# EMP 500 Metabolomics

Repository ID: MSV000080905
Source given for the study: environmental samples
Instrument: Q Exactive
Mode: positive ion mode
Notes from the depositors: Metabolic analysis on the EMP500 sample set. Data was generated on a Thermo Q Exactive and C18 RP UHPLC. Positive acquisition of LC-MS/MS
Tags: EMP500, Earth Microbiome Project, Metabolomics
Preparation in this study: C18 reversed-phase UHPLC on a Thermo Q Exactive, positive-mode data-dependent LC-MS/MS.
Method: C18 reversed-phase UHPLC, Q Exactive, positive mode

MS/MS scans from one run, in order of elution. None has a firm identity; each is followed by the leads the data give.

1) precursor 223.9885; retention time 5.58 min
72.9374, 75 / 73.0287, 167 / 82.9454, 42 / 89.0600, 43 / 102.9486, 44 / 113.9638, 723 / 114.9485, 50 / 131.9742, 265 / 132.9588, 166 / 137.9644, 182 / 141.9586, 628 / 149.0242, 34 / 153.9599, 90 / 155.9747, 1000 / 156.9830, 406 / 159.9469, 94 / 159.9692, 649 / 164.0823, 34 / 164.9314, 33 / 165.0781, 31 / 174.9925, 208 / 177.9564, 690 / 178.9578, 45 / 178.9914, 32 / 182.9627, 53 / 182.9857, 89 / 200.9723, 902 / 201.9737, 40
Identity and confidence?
Likely inorganic or metal-containing ion.

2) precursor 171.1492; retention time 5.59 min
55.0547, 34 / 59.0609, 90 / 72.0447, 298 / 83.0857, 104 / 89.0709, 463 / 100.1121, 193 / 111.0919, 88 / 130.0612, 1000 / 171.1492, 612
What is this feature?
Ion C9H19N2O+, likely [M+H]+ of C9H18N2O; structure open.
Structure candidates for C9H18N2O [M+H]+, most likely first: 21% 3-amino-N-cyclohexylpropanamide, NCCC(=O)NC1CCCCC1 | 5% 3-amino-N-(1-methylcyclopentyl)propanamide, CC1(NC(=O)CCN)CCCC1 | 3% 2-amino-N-cyclohexylpropanamide, CC(N)C(=O)NC1CCCCC1 | 3% 3-Cyclohexyl-1,1-dimethylurea, CN(C)C(=O)NC1CCCCC1 | 68% something else

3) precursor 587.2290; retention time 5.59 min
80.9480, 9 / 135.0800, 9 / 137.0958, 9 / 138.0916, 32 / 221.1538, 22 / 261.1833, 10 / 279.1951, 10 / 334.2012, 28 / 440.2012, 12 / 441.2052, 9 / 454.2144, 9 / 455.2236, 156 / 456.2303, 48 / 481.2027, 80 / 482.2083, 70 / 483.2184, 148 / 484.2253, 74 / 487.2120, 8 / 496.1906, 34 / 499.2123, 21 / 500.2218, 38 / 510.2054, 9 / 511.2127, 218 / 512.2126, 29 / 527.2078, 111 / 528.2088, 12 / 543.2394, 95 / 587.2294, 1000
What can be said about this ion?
Losses from the precursor: CO2 to 543.2394, C2H4O2 to 527.2078. Ion C35H31N4O5+, likely [M+H]+ of C35H30N4O5; structure open. Class: Tetrapyrroles and derivatives.
Structure candidates for C35H30N4O5 [M+H]+, most likely first: 44% C=CC1=C(C)c2cc3[nH]c(c(C=CC(=O)O)c3C)c3c4nc(cc5[nH]c(cc1n2)c(C)c5C=C)C(C)=C4C(=O)C3C(=O)OC | 56% something else

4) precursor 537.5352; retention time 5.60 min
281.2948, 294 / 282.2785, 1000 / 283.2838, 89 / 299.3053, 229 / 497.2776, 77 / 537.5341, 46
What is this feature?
Tentatively N-[2-(hexadecanoylamino)ethyl]hexadecanamide, CCCCCCCCCCCCCCCC(=O)NCCNC(=O)CCCCCCCCCCCCCCC or a related isomer (C34H68N2O2, [M+H]+). Class: Fatty Acyls.
Structure candidates for C34H68N2O2 [M+H]+, most likely first: 68% N-[2-(hexadecanoylamino)ethyl]hexadecanamide, CCCCCCCCCCCCCCCC(=O)NCCNC(=O)CCCCCCCCCCCCCCC | 32% something else

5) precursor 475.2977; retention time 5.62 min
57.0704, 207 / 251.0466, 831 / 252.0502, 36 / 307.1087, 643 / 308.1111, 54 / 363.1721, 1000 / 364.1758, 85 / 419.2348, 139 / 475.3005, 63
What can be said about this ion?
Losses from the precursor: C4H8 to 419.2348. Ion C28H44O4P+, likely [M+H]+ of C28H43O4P; structure open. Class: Organic phosphoric acids and derivatives.
Structure candidates for C28H43O4P [M+H]+, most likely first: 30% bis(2,4-ditert-butylphenyl) hydrogen phosphate, CC(C)(C)c1ccc(OP(=O)(O)Oc2ccc(C(C)(C)C)cc2C(C)(C)C)c(C(C)(C)C)c1 | 7% bis(2,6-ditert-butylphenyl) hydrogen phosphate, CC(C)(C)c1cccc(C(C)(C)C)c1OP(=O)(O)Oc1c(C(C)(C)C)cccc1C(C)(C)C | 4% CC(C)(C)CC(C)(C)c1ccc(OP(=O)(O)Oc2ccc(C(C)(C)CC(C)(C)C)cc2)cc1 | 3% bis(3,5-ditert-butylphenyl) hydrogen phosphate, CC(C)(C)c1cc(OP(=O)(O)Oc2cc(C(C)(C)C)cc(C(C)(C)C)c2)cc(C(C)(C)C)c1 | 56% something else

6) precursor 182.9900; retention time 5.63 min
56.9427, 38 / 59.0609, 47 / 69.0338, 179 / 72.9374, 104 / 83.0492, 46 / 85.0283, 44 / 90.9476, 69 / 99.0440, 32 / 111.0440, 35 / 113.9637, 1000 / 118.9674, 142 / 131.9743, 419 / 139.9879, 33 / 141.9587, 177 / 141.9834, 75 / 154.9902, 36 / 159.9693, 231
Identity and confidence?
Likely inorganic or metal-containing ion. A better scan would help confirm this.

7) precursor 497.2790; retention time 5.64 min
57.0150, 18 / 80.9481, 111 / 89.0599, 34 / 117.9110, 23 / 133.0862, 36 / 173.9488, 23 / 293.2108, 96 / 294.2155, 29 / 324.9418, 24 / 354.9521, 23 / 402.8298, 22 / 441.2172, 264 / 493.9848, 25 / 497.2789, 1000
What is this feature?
Losses from the precursor: C4H8 to 441.2172. Composition C28H43NaO4P+; not identified further. Another ion of the same compound would help confirm this.

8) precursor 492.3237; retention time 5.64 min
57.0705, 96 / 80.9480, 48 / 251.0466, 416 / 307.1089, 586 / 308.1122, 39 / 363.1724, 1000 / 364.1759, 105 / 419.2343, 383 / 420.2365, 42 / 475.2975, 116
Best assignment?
Losses from the precursor: NH3 to 475.2975. [M+NH4]+ of C28H43O4P; best candidate, uncertain: bis(2,4-ditert-butylphenyl) hydrogen phosphate, CC(C)(C)c1ccc(OP(=O)(O)Oc2ccc(C(C)(C)C)cc2C(C)(C)C)c(C(C)(C)C)c1. Class: Organic phosphoric acids and derivatives.
Structure candidates for C28H43O4P [M+NH4]+, most likely first: 64% bis(2,4-ditert-butylphenyl) hydrogen phosphate, CC(C)(C)c1ccc(OP(=O)(O)Oc2ccc(C(C)(C)C)cc2C(C)(C)C)c(C(C)(C)C)c1 | 4% bis(2,6-ditert-butylphenyl) hydrogen phosphate, CC(C)(C)c1cccc(C(C)(C)C)c1OP(=O)(O)Oc1c(C(C)(C)C)cccc1C(C)(C)C | 3% bis(3,5-ditert-butylphenyl) hydrogen phosphate, CC(C)(C)c1cc(OP(=O)(O)Oc2cc(C(C)(C)C)cc(C(C)(C)C)c2)cc(C(C)(C)C)c1 | 29% something else

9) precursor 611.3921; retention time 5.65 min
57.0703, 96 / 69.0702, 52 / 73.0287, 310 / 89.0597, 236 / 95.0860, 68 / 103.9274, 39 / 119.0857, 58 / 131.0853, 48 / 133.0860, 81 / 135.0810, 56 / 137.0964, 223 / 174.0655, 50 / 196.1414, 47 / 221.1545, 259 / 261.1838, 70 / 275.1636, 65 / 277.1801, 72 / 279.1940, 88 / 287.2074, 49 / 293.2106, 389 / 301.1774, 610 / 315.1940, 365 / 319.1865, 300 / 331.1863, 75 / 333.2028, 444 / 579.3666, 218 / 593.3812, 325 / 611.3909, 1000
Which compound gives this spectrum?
Losses from the precursor: H2O to 593.3812, CH4O to 579.3666. Ion C35H56NaO7+, likely [M+Na]+ of C35H56O7; structure open. A better scan would help confirm this.
Structure candidates for C35H56O7 [M+Na]+, most likely first: 25% CC(C)=CC1CC(C2CC=C3C2(C)CCC2C(C)(CCC(=O)O)C(C(C)(C)O)CC(OC(=O)C(O)C(C)C)C32C)CO1 | 11% CCOC1CC2C3(C)CCC4C(C)(CC)CCCC4(C)C3CC(OC(=O)CC(O)C(C)C)C2(C)C2=C1C(C)(O)OC2=O | 64% something else

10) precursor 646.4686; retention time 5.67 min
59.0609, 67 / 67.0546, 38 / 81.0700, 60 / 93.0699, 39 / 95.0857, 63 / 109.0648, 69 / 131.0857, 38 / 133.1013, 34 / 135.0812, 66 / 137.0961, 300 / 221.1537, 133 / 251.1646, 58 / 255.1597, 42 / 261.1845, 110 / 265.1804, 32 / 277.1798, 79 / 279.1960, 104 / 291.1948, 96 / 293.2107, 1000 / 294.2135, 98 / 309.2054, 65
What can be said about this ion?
By mass alone: 135.0812 C9H11O+, 95.0857 C7H11+. Tentative formulas, best first: C38H64NO7+, score 0.59. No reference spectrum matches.

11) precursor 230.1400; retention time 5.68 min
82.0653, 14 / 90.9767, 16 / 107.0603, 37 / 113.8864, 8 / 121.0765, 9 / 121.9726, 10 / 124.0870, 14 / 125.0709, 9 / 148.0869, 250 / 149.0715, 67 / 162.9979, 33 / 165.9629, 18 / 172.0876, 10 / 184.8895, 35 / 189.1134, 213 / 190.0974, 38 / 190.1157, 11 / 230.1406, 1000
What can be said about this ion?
Tentative composition C12H16N5+. Class: Diazines.

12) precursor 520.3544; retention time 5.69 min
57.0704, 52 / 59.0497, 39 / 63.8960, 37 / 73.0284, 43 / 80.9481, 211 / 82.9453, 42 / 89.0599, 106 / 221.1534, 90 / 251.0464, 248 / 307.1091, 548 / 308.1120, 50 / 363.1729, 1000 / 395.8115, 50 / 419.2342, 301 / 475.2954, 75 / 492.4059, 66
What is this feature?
[M+NH4]+ of C30H47O4P, probably bis(2,4-ditert-butylphenyl) ethyl phosphate, CCOP(=O)(Oc1ccc(C(C)(C)C)cc1C(C)(C)C)Oc1ccc(C(C)(C)C)cc1C(C)(C)C.
Structure candidates for C30H47O4P [M+NH4]+, most likely first: 72% bis(2,4-ditert-butylphenyl) ethyl phosphate, CCOP(=O)(Oc1ccc(C(C)(C)C)cc1C(C)(C)C)Oc1ccc(C(C)(C)C)cc1C(C)(C)C | 28% something else

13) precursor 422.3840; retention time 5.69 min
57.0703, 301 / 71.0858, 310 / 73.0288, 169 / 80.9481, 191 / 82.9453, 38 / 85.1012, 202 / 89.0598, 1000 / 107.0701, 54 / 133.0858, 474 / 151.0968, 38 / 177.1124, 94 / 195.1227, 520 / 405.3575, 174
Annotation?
Losses from the precursor: NH3 to 405.3575. Likely 2-[2-[2-(2-pentadecoxyethoxy)ethoxy]ethoxy]ethanol, CCCCCCCCCCCCCCCOCCOCCOCCOCCO or a close isomer (C23H48O5, [M+NH4]+). Class: Organooxygen compounds.
Structure candidates for C23H48O5 [M+NH4]+, most likely first: 70% 2-[2-[2-(2-pentadecoxyethoxy)ethoxy]ethoxy]ethanol, CCCCCCCCCCCCCCCOCCOCCOCCOCCO | 30% something else

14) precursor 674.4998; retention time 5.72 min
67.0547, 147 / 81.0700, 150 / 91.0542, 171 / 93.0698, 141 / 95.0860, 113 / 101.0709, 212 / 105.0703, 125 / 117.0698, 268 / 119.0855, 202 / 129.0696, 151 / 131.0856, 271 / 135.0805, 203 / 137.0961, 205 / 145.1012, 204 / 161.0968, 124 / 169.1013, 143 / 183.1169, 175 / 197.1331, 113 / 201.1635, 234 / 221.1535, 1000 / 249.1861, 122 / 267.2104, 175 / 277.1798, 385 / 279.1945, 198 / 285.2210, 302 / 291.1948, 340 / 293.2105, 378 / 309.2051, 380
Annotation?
By mass alone: 131.0856 C10H11+, 117.0698 C9H9+. Tentative formulas, best first: C40H68NO7+, score 0.57. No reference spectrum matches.

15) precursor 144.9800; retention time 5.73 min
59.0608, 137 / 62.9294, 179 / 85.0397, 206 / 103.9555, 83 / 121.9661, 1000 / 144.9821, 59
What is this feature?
Likely inorganic or metal-containing ion. A better scan would help confirm this.

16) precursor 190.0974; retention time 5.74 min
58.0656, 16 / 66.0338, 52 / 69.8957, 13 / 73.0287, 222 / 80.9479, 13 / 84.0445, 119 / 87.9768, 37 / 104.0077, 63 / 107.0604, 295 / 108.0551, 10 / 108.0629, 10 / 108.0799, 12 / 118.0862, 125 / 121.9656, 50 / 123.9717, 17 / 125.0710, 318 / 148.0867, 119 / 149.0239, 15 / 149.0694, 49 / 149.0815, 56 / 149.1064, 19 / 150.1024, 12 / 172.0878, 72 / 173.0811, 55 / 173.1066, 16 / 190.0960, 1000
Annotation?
Losses from the precursor: H2O to 172.0878, C2H2O to 148.0867. By mass alone: 107.0604 C6H7N2+, 84.0445 C4H6NO+, 66.0338 C4H4N+. Commonly read as 84.0445 (glutamate or glutamine fragment), though other structures fit. No formula scored well. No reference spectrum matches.

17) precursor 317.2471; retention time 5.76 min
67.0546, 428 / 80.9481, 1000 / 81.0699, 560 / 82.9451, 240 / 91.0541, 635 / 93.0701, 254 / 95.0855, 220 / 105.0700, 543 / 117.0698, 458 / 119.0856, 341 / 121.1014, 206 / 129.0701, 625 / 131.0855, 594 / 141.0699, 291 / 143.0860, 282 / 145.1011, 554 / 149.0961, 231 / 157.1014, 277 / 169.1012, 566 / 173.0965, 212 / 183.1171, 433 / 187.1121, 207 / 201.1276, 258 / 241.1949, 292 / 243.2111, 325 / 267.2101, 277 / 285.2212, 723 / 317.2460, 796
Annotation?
Losses from the precursor: CH4O to 285.2212. Ion C21H33O2+, likely [M+H]+ of C21H32O2; structure open. Class: Fatty Acyls.

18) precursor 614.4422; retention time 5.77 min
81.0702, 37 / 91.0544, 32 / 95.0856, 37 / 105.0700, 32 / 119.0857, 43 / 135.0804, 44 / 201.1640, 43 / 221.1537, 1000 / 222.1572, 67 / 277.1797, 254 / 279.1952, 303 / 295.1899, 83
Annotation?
Tentative formulas, best first: C37H60NO6+, score 0.49. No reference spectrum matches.

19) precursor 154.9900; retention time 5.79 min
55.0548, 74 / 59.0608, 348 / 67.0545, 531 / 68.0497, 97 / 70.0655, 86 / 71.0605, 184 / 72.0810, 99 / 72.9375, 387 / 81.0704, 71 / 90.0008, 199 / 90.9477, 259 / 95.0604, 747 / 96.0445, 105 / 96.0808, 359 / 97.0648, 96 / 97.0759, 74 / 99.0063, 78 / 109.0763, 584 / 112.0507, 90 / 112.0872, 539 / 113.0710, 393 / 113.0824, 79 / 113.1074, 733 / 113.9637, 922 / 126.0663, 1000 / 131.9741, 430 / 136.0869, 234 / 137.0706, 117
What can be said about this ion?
Likely iron adduct ion: FeC4H7N2O+.
